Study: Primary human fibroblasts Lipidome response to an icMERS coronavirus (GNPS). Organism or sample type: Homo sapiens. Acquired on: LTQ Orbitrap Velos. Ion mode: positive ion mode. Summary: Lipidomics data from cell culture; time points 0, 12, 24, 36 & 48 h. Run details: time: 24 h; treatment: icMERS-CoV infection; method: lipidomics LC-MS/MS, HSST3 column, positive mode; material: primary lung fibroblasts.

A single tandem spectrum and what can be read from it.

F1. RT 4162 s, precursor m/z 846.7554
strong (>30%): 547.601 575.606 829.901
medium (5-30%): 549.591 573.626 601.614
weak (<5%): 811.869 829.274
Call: Ion formula C53H100NO6+; adduct and structure open. This scan alone may not settle the call.
